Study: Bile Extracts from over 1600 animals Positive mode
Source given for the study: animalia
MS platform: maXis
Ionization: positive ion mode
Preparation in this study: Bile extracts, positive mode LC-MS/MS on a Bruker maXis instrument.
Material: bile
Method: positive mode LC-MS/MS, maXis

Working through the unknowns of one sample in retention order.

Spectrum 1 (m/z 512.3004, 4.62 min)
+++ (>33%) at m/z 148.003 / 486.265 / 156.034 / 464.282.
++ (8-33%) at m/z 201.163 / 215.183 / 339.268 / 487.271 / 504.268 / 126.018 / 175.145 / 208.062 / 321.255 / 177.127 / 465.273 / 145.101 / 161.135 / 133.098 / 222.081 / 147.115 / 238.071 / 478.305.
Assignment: Small ions: 145.101 C11H13+, 126.018 C5H4NO3+. Formula: undetermined. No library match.

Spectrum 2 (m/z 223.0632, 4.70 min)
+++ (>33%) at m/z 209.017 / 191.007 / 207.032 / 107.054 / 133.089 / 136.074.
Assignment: Reads as siloxane background ion. A better scan would help confirm this.

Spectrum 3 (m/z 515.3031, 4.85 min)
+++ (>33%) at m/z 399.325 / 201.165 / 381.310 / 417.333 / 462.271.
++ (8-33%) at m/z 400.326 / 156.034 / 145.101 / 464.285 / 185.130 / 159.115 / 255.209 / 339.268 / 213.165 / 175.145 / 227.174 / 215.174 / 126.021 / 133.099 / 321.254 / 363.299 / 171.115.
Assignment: Ion formula C27H47O7S+; adduct and structure open. A better scan would help confirm this. Much of the strong signal is not assigned to this ion.

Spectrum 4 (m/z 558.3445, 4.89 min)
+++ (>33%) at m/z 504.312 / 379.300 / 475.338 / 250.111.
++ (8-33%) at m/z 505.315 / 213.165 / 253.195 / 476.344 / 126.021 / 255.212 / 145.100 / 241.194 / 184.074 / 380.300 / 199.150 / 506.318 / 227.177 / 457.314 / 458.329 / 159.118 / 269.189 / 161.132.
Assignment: Tentatively CC(CCCC(C)C1CCC2C3C(O)CC4CC(O)CCC4(C)C3CC(O)C12C)C(=O)NCCS(=O)(=O)O or a related isomer (C29H51NO7S, [M+H]+). Class: Steroids and steroid derivatives.
Chance of each structure for C29H51NO7S [M+H]+: CC(CCCC(C)C1CCC2C3C(O)CC4CC(O)CCC4(C)C3CC(O)C12C)C(=O)NCCS(=O)(=O)O 39%; not listed 61%
Assigned peaks: 126.021: C2H8NO3S+; 145.100: C11H13+; 161.132: C12H17+; 241.194: C18H25+; 253.195: C19H25+; 255.212: C16H31S+; 269.189: C19H25O+; 380.300: C19H42NO6+; 457.314: C25H45O7+; 458.329: C25H48NO4S+; 475.338: C29H47O5+ (H5NO2S lost); 504.312: C29H46NO4S+ (3 H2O lost)

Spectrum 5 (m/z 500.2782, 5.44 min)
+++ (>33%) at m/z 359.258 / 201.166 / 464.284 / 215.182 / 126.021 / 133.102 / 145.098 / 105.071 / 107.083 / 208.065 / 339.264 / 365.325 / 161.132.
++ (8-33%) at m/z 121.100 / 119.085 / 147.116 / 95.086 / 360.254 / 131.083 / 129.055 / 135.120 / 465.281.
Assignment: Small ions: 161.132 C12H17+, 147.116 C11H15+, 129.055 C6H9O3+, 119.085 C9H11+, 95.086 C7H11+. Formula: undetermined. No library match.

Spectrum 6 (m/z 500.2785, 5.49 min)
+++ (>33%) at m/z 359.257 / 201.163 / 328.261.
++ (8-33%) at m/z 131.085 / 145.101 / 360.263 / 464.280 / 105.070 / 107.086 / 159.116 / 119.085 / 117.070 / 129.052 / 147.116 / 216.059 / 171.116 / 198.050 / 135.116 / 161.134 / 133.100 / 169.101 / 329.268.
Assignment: Probably LPE 20:5, C25H42NO7P, as [M+H]+.
Assigned peaks: 105.070: C8H9+; 107.086: C8H11+; 117.070: C9H9+; 119.085: C9H11+; 131.085: C10H11+; 133.100: C10H13+; 135.116: C10H15+; 145.101: C11H13+; 147.116: C11H15+; 159.116: C12H15+; 169.101: C13H13+; 171.116: C13H15+; 201.163: C15H21+; 328.261: C22H34NO+; 329.268: C19H37O4+; 359.257: C23H35O3+; 360.263: C19H39NO3P+

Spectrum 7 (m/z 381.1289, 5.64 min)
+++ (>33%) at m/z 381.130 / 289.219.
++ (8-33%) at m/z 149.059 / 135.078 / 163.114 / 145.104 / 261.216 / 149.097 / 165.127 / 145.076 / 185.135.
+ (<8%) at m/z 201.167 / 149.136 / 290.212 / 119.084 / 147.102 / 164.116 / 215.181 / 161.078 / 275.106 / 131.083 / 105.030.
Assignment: Tentative composition C20H22NaO6+.

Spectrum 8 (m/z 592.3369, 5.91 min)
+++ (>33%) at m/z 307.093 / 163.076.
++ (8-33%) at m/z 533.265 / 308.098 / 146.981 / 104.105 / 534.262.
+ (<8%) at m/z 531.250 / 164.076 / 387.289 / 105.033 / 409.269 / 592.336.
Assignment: Probably LPC 22:5, C30H52NO7P, as [M+Na]+. A better scan would help confirm this.
Assigned peaks: 146.981: C2H5NaO4P+; 163.076: C10H11O2+; 592.336: C30H52NNaO7P+ (precursor)

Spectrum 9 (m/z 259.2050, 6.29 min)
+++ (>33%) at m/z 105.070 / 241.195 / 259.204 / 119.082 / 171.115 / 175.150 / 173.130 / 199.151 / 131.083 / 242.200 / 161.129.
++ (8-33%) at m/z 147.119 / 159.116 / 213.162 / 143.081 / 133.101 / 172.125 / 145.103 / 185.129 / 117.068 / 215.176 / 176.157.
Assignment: Ion formula C18H27O+; adduct and structure open.

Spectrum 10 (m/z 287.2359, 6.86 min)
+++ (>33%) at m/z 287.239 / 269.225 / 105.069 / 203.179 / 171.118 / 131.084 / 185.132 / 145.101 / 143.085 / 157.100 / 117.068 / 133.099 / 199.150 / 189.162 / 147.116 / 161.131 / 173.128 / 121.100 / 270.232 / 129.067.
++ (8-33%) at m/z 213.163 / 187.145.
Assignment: Mass differences fit H2O to 269.225. Ranked ion formulas (unconfirmed): C20H31O+ 0.93. Under C20H31O+: assigned ions: 269.225 C20H29+, 213.163 C16H21+, 203.179 C15H23+, 185.132 C14H17+, 161.131 C12H17+, 157.100 C12H13+, 147.116 C11H15+, 145.101 C11H13+, 143.085 C11H11+, 121.100 C9H13+, 105.069 C8H9+. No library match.

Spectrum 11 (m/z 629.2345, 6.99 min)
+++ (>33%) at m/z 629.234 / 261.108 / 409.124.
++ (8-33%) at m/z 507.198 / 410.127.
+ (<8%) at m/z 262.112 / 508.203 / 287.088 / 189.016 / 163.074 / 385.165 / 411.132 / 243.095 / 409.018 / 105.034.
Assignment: Tentative composition C34H38NaO10+.
Assigned peaks: 163.074: C10H11O2+; 189.016: C8H6NaO4+; 261.108: C13H18NaO4+; 287.088: C14H16NaO5+; 409.124: C21H22NaO7+; 629.234: C34H38NaO10+ (precursor)

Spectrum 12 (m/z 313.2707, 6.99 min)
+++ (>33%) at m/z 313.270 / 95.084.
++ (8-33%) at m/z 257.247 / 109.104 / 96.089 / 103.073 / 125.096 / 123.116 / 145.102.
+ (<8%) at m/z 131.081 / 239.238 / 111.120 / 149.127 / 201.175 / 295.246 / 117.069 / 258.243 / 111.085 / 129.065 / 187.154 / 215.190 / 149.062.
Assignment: Formula: undetermined. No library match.

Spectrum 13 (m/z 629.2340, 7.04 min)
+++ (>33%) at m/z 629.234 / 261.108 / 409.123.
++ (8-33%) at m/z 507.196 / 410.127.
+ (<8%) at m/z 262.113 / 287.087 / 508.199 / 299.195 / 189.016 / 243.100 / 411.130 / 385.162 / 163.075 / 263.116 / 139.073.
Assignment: C34H38NaO10+; most likely C34H38O10 as [M+Na]+. No structure assigned.
Assigned peaks: 189.016: C8H6NaO4+; 243.100: C15H15O3+; 261.108: C13H18NaO4+; 287.087: C14H16NaO5+; 409.123: C21H22NaO7+; 507.196: C27H32NaO8+; 629.234: C34H38NaO10+ (precursor)

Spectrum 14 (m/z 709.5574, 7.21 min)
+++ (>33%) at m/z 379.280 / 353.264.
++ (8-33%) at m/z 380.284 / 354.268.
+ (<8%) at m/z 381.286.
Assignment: Tentative composition C39H79N2NaO5P+. Another ion of the same compound would help confirm this.

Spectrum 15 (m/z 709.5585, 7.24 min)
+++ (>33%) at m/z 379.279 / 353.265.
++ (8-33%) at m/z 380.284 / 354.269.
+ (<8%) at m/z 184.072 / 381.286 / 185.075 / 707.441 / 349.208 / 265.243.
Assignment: Tentative composition C39H79N2NaO5P+. Another ion of the same compound would help confirm this.

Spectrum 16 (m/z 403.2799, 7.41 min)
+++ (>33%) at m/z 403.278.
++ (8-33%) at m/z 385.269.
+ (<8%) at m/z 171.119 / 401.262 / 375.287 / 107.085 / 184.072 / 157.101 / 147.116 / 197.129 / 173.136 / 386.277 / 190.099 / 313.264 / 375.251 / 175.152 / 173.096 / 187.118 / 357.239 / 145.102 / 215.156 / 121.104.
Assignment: Mass differences fit H2O to 385.269, C2H6O to 357.239. Small ions: 157.101 C12H13+, 147.116 C11H15+, 107.085 C8H11+. Formula: undetermined. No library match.

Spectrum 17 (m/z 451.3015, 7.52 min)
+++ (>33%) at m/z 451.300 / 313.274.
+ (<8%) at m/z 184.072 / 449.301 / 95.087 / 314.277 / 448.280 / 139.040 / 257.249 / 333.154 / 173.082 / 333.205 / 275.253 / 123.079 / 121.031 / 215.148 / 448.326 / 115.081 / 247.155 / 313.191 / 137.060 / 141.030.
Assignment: Tentative composition C24H44NaO6+.
Assigned peaks: 137.060: C8H9O2+; 184.072: C9H12O4+•; 313.274: C19H37O3+; 451.300: C24H44NaO6+ (precursor)

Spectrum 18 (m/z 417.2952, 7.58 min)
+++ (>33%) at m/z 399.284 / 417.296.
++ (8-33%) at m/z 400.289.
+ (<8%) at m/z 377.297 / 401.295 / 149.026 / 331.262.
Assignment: Mass differences fit H2O to 399.284. Ranked ion formulas (unconfirmed): C21H41N2O6+ 0.41. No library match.

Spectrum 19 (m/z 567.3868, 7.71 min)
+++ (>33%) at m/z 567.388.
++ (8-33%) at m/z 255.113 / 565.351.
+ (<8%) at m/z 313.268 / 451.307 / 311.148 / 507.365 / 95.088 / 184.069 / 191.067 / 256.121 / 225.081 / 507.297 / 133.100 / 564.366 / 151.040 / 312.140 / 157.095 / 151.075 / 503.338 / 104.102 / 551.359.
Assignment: Mass differences fit C2H4O2 to 507.365. Small ions: 151.075 C9H11O2+. Formula: undetermined. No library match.

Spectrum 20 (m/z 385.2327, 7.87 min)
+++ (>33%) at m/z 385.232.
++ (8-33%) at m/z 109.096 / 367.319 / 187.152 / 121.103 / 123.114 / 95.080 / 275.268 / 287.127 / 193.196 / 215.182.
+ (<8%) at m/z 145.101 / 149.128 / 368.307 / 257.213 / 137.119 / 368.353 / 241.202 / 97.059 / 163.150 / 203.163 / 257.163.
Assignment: Tentative composition C22H34NaO4+.

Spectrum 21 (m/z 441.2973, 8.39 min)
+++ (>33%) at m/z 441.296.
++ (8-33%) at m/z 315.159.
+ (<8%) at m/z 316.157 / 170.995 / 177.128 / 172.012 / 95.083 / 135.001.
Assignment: Ion formula C26H42NaO4+; adduct and structure open. A better scan would help confirm this.

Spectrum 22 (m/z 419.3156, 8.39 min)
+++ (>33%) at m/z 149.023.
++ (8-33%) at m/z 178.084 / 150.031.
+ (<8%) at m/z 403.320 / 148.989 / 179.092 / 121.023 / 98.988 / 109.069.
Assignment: Tentative composition C26H43O4+. Class: Benzene and substituted derivatives. A better scan would help confirm this.
Chance of each structure for C26H42O4 [M+H]+: Diisononyl phthalate, CC(C)CCCCCCOC(=O)c1ccccc1C(=O)OCCCCCCC(C)C 13%; Octyl decyl phthalate, CCCCCCCCCCOC(=O)c1ccccc1C(=O)OCCCCCCCC 3%; not listed 84%
Assigned peaks: 149.023: C8H5O3+; 150.031: C8H6O3+•
